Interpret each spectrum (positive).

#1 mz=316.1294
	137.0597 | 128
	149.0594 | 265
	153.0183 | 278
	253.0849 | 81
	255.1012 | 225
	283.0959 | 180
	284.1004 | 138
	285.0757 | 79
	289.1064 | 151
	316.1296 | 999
Probably not a sample metabolite as such: calcium adduct ion, CaC12H24N2O5+. Estimated probability 0.52. Observed at 529 s.

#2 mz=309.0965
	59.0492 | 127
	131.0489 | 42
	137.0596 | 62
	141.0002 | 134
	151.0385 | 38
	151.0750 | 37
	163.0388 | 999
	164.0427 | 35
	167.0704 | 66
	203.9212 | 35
C15H17O7+; most likely C15H16O7 as [M+H]+. No structure assigned. Estimated probability 0.72. Observed at 527 s.
Ranked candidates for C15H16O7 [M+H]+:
CC1OC(Oc2ccc3ccc(=O)oc3c2)C(O)C(O)C1O (0.06)
O=C(C=Cc1ccc(O)c(O)c1)OC1CC(O)=CC(O)C1O (0.05)
other (0.89)
Peak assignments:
59.0492 C3H7O+
131.0489 C9H7O+
137.0596 C8H9O2+
163.0388 C9H7O3+
167.0704 C9H11O3+

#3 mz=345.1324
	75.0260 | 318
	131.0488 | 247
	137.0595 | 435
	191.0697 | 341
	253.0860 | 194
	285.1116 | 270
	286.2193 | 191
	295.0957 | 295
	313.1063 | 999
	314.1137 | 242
Tentative composition C19H21O6+. This scan alone may not settle the call. Estimated probability 0.81. Observed at 527 s.
Peak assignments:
131.0488 C9H7O+
137.0595 C8H9O2+
191.0697 C11H11O3+
253.0860 C16H13O3+ (C3H8O3 lost)
285.1116 C17H17O4+ (C2H4O2 lost)
295.0957 C18H15O4+ (CH6O2 lost)
313.1063 C18H17O5+ (CH4O lost)
314.1137 C18H18O5+•

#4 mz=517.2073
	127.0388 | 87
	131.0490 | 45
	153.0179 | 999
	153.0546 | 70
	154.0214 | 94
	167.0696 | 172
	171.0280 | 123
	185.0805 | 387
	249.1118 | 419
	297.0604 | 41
Tentative composition C27H33O10+. This scan alone may not settle the call. Estimated probability 0.65. Observed at 511 s.
Peak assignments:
127.0388 C6H7O3+
131.0490 C9H7O+
153.0179 C7H5O4+
153.0546 C8H9O3+
167.0696 C9H11O3+
171.0280 C7H7O5+
185.0805 C9H13O4+
249.1118 C14H17O4+
297.0604 C13H13O8+

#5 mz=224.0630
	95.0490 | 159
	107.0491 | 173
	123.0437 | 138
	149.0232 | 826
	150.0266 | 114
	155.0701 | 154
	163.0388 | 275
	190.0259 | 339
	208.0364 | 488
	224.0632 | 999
C11H11O5+; most likely C11H10O5 as [M+H]+. No structure assigned. What was isolated is the M+1 isotope of that ion. Estimated probability 0.87. Observed at 528 s.

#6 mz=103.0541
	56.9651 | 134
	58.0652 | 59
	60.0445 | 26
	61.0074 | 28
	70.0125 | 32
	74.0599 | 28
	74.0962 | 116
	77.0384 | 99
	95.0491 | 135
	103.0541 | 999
The ion is C8H7+. This ion alone may not settle the call. Observed at 511 s.

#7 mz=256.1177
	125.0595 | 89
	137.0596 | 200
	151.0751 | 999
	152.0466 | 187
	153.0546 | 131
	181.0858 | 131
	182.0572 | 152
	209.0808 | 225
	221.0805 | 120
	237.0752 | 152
C12H18NO5+; most likely C12H14O5 as [M+NH4]+. No structure assigned. Estimated probability 0.88. Observed at 520 s.
Peak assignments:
125.0595 C7H9O2+
137.0596 C8H9O2+
151.0751 C9H11O2+
152.0466 C8H8O3+•
153.0546 C8H9O3+
181.0858 C10H13O3+ (C2H5NO2 lost)
182.0572 C9H10O4+•
209.0808 C11H13O4+ (CH5NO lost)
221.0805 C12H13O4+ (H2O + NH3 lost)

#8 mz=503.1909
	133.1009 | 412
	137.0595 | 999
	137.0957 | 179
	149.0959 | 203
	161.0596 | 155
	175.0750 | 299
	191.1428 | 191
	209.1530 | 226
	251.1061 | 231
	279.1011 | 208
Likely Dehydrodiconiferyl alcohol 4-O-beta-D-glucopyranoside, COc1cc(C2Oc3c(OC)cc(C=CCO)cc3C2CO)ccc1OC1OC(CO)C(O)C(O)C1O or a close isomer (C26H32O11, [M+H-H2O]+). Estimated probability 0.76. Observed at 516 s.
Ranked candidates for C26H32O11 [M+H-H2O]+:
Dehydrodiconiferyl alcohol 4-O-beta-D-glucopyranoside, COc1cc(C2Oc3c(OC)cc(C=CCO)cc3C2CO)ccc1OC1OC(CO)C(O)C(O)C1O (0.25)
other (0.75)
Peak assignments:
133.1009 C10H13+
137.0595 C8H9O2+
137.0957 C9H13O+
149.0959 C10H13O+
161.0596 C10H9O2+
175.0750 C11H11O2+
191.1428 C13H19O+
209.1530 C13H21O2+
251.1061 C17H15O2+
279.1011 C18H15O3+

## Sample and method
The study covers: Bacteria, Fungi
Acquired on: Q Exactive Plus
Preparation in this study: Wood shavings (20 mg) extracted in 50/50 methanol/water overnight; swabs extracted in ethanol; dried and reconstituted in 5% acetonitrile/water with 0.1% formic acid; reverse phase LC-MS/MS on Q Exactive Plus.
Run details: extract: 50% methanol soak; method: reverse phase LC-MS/MS, Q Exactive Plus; material: wood shavings extract
Study: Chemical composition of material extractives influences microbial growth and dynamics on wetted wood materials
Tags: metabolomics, built environment, wood
